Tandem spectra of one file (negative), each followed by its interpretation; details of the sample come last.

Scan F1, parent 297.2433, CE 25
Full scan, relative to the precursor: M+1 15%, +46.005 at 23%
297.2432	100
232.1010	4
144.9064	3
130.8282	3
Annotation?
Tentative composition C18H33O3-. This scan alone may not settle the call. RT 23.3 min.

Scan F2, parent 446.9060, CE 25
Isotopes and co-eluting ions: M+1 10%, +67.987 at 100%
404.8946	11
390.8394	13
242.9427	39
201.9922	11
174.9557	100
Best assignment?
Reads as inorganic or metal-containing ion. Confidence 0.65. RT 23.3 min.

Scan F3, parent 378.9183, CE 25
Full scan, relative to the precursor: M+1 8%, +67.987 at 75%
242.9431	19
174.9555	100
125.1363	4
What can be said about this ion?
Reads as inorganic or metal-containing ion. This scan alone may not settle the call. Confidence 0.78. RT 23.2 min.

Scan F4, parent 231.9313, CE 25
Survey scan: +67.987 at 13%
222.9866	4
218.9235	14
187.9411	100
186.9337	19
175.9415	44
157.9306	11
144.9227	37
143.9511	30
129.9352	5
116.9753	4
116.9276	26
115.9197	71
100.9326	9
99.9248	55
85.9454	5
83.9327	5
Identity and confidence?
Reads as inorganic or metal-containing ion. Confidence 0.80. RT 23.2 min.

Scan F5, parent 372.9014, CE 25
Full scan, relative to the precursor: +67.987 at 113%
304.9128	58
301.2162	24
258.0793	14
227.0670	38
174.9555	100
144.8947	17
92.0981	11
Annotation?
Reads as inorganic or metal-containing ion. This scan alone may not settle the call. Confidence 0.78. RT 23.2 min.

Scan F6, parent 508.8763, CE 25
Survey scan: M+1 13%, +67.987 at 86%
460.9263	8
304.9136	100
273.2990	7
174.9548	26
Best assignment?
Reads as inorganic or metal-containing ion. Confidence 0.65. RT 23.2 min.

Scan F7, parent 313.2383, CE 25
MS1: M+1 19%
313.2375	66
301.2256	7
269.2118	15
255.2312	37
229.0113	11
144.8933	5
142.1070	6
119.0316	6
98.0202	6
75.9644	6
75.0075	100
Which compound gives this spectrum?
Tentative composition C18H33O4-. This scan alone may not settle the call. RT 23.2 min.

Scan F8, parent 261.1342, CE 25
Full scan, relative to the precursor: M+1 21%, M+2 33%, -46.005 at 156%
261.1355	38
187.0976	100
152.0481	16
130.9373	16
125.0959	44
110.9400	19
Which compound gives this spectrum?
Tentative composition C12H21O6-. Confidence 0.70. RT 23.3 min.
Assigned peaks: m/z 187.0976 C9H15O4- (C3H6O2 lost); m/z 261.1355 C12H21O6- precursor

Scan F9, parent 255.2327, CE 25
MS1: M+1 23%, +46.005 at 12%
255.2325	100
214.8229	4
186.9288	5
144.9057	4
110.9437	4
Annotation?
Tentative composition C16H31O2-. This scan alone may not settle the call. RT 23.2 min.

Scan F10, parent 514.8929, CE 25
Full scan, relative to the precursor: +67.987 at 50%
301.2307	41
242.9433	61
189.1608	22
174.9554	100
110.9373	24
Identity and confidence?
Reads as inorganic or metal-containing ion. Confidence 0.65. RT 23.2 min.

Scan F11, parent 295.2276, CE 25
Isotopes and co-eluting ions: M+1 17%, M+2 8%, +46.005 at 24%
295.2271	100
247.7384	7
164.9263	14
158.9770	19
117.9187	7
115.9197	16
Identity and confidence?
Reads as inorganic or metal-containing ion. This scan alone may not settle the call. Confidence 0.78. RT 23.2 min.

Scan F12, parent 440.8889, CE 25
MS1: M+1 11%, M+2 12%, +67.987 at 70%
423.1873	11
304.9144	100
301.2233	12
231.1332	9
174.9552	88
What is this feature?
Reads as inorganic or metal-containing ion. This scan alone may not settle the call. Confidence 0.78. RT 23.2 min.

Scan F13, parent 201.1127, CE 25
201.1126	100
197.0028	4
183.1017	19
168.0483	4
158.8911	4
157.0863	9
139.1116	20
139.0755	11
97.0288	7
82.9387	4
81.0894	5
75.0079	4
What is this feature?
The ion is C10H17O4-. Confidence 0.92. The spectrum may be mixed. RT 23.3 min.
Assigned peaks: m/z 75.0079 C2H3O3-; m/z 97.0288 C5H5O2-; m/z 139.0755 C8H11O2- (C2H6O2 lost); m/z 157.0863 C8H13O3- (C2H4O lost); m/z 183.1017 C10H15O3- (H2O lost); m/z 201.1126 C10H17O4- precursor

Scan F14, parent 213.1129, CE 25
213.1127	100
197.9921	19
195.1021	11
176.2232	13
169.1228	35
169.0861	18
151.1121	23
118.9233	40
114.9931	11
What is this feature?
Tentative composition C11H17O4-. Confidence 0.80. The spectrum may be mixed. RT 23.2 min.
Assigned peaks: m/z 151.1121 C10H15O- (CH2O3 lost); m/z 169.0861 C9H13O3- (C2H4O lost); m/z 169.1228 C10H17O2- (CO2 lost); m/z 195.1021 C11H15O3- (H2O lost); m/z 213.1127 C11H17O4- precursor

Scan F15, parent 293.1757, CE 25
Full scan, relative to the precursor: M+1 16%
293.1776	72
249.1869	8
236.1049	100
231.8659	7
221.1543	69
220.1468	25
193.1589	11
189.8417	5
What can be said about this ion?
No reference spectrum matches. Candidate ion formulas, none certain: C17H25O4- 0.83. Assuming C17H25O4-: fragments: 221.1543 C14H21O2-, 193.1589 C13H21O-. RT 23.2 min.

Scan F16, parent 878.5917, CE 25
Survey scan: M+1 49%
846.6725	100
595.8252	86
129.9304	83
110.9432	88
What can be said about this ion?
The ion is C49H85NO10P-. This scan alone may not settle the call. Much of the strong signal is not assigned to this ion. RT 23.2 min.

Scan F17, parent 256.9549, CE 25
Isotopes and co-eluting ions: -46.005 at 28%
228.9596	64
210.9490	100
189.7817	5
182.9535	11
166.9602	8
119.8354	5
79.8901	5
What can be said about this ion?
Reads as inorganic or metal-containing ion. Confidence 0.80. RT 23.2 min.

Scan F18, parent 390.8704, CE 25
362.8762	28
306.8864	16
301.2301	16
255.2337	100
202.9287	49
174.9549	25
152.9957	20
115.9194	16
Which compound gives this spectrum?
Reads as inorganic or metal-containing ion. Confidence 0.80. The spectrum may be mixed. RT 23.3 min.

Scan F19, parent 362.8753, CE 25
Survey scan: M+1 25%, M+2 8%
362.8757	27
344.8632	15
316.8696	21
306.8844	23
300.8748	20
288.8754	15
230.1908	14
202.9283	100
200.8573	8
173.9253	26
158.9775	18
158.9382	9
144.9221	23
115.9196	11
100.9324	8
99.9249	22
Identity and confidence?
Reads as inorganic or metal-containing ion. Confidence 0.80. RT 23.2 min.

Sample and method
MS platform: Thermo Q Exactive Plus Orbitrap
Sample metadata: run type: pooled QC; method: negative mode, reversed phase C18; material: Liver; chromatography: Reversed phase; ACQUITY UPLC CSH C18 (100 x 2.1mm,1.7um)
Title: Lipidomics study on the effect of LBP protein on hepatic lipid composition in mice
